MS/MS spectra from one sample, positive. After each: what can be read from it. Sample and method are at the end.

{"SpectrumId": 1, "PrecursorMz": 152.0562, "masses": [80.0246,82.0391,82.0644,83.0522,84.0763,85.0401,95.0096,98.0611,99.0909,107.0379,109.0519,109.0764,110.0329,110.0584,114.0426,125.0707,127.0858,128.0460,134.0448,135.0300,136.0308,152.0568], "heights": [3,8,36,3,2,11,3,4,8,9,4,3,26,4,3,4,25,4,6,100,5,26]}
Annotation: Composition C5H6N5O+; not identified further. A better scan would help confirm this. Confidence 0.98. RT = 56 s.
Annotated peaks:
  152.0568 C5H6N5O+ precursor
  135.0300 C5H3N4O+ (NH3 lost)
  134.0448 C5H4N5+ (H2O lost)
  85.0401 C3H5N2O+ (C2HN3 lost)
  82.0391 C3H4N3+ (C2H2N2O lost)

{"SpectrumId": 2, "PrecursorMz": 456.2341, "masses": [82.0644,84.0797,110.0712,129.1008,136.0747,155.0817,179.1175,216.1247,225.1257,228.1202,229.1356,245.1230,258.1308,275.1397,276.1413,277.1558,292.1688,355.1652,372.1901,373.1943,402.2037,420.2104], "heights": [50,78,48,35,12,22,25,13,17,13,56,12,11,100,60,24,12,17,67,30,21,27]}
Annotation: Ion formula probably C21H34N3O8+. Confidence 0.54. RT = 58 s.
Annotated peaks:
  420.2104 C21H30N3O6+ (2 H2O lost)
  372.1901 C20H26N3O4+ (CH8O4 lost)
  355.1652 C20H23N2O4+ (CH11NO4 lost)
  292.1688 C20H22NO+ (CH12N2O7 lost)
  277.1558 C18H19N3+•
  275.1397 C15H19N2O3+ (C6H15NO5 lost)
  216.1247 C13H16N2O+•
  179.1175 C10H15N2O+
  155.0817 C7H11N2O2+
  136.0747 C8H10NO+
  110.0712 C5H8N3+
  84.0797 C5H10N+
  82.0644 C5H8N+

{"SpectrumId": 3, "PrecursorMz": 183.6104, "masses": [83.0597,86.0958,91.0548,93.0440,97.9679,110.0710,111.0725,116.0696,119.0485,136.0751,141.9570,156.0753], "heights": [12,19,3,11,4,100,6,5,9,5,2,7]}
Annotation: No confident match or formula. RT = 62 s

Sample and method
Source given for the study: multiple bacteria species
Mass spectrometer: maXis
Study design: Human-associated bacterial isolates (about 200 strains) were cultured anaerobically in two media containing bile salts, with uninoculated media controls and extraction blanks. The study asks which conjugated bile acids the bacteria produce.
Run details: material: bacterial culture; medium: reinforced clostridial medium with bile salts; method: polar C18 reverse phase, positive ESI, maXis Q-ToF; time: 72 h anaerobic incubation; strain: Propionibacterium sp. 5_U_42FAA; extract: methanol
Study: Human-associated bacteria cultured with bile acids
